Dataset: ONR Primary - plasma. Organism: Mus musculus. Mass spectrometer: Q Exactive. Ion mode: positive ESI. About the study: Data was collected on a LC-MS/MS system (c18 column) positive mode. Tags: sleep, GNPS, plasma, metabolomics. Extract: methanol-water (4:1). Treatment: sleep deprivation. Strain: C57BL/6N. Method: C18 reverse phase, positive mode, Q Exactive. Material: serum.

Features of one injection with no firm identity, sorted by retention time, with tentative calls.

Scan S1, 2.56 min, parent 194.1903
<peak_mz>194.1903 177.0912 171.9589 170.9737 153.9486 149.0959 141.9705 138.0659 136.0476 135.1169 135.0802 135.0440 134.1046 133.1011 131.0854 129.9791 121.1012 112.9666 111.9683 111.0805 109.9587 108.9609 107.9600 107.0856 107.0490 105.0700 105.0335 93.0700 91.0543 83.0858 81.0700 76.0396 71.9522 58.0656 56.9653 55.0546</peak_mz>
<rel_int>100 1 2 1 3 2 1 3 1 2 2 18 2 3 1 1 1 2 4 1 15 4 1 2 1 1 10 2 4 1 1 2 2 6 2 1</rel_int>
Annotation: Fragments with one fitting formula: 135.1169 C10H15+, 107.0856 C8H11+, 93.0700 C7H9+, 81.0700 C6H9+, 58.0656 C3H8N+.

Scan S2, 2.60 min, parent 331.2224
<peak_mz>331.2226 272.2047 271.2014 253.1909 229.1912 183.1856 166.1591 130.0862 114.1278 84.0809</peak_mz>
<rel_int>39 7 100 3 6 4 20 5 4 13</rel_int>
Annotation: Formula candidates: C16H31N2O5+ (91% of fragment height). Top candidate: [M+H]+ of C16H30N2O5. If C16H31N2O5+: peaks explained: 271.2014 C14H27N2O3+, 229.1912 C12H25N2O2+, 166.1591 C11H20N+, 84.0809 C5H10N+. Neutral losses: C2H4O2 to 271.2014.

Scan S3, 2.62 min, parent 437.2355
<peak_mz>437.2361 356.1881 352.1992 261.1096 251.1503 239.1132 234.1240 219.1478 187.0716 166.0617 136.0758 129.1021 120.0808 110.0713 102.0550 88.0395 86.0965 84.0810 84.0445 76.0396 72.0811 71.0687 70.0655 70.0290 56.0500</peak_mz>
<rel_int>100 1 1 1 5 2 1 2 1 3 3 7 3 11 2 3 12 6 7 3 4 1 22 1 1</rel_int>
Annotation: Formula candidates: C16H33N6O8+ (89% of fragment height). Fragments with one fitting formula: 110.0713 C5H8N3+, 86.0965 C5H12N+, 84.0810 C5H10N+, 84.0445 C4H6NO+, 70.0655 C4H8N+. Often a marker: 110.0713 (histidine immonium), 86.0965 (leucine or isoleucine immonium), 84.0810 (lysine or pipecolate immonium); isomers are possible.

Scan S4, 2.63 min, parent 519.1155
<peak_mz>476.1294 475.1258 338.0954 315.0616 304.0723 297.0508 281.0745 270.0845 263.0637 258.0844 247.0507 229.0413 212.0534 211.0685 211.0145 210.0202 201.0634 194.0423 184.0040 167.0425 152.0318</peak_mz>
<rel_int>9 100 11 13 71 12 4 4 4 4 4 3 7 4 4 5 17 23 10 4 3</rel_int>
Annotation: C20H24N4NaO9S+; most likely C20H24N4O9S as [M+Na]+. No structure assigned. Another ion of the same compound would help confirm this. Estimated probability 0.75.

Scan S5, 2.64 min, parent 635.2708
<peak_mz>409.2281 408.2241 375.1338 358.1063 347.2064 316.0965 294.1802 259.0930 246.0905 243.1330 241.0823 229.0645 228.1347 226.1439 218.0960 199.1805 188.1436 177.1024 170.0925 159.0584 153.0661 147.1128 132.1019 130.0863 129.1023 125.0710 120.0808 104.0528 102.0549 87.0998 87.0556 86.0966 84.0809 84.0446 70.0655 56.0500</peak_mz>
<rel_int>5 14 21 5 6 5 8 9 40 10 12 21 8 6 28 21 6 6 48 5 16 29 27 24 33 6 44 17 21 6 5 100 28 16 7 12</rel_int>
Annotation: Fragments with one fitting formula: 170.0925 C7H12N3O2+, 147.1128 C6H15N2O2+, 129.1023 C6H13N2O+, 120.0808 C8H10N+, 86.0966 C5H12N+. Often a marker: 120.0808 (phenylalanine immonium), 86.0966 (leucine or isoleucine immonium); isomers are possible.

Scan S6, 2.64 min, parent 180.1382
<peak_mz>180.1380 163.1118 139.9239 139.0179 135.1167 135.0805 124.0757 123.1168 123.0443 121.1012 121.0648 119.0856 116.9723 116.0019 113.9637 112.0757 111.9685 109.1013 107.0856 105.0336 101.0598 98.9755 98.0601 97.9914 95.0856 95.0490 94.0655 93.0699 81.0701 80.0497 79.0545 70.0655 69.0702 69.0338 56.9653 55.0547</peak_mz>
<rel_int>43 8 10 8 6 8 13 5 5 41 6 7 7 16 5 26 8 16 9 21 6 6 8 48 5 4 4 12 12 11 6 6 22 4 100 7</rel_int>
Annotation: The ion is C11H18NO+.

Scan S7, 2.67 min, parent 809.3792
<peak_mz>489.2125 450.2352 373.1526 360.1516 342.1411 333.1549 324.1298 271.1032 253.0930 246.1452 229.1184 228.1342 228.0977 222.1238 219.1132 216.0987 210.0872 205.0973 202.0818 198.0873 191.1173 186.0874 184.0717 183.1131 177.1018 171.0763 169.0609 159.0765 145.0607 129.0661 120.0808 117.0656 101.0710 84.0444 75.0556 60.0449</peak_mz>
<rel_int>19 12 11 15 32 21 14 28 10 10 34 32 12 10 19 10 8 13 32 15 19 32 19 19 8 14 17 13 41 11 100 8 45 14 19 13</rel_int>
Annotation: Fragments: 145.0607 C5H9N2O3+, 120.0808 C8H10N+, 101.0710 C4H9N2O+. C34H53N10O13+; most likely C34H52N10O13 as [M+H]+. No structure assigned. Estimated probability 0.86.

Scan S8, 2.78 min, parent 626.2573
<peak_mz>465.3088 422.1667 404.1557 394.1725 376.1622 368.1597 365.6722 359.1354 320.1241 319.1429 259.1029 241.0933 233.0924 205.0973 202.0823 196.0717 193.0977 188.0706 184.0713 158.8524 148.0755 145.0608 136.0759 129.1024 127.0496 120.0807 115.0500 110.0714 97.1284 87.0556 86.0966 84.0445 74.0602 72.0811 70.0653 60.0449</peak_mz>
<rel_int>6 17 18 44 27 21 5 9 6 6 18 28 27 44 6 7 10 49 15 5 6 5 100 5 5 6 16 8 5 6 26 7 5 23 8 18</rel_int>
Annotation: Fragments with one fitting formula: 136.0759 C8H10NO+, 115.0500 C4H7N2O2+, 86.0966 C5H12N+, 72.0811 C4H10N+, 60.0449 C2H6NO+. Often a marker: 136.0759 (tyrosine immonium); isomers are possible.
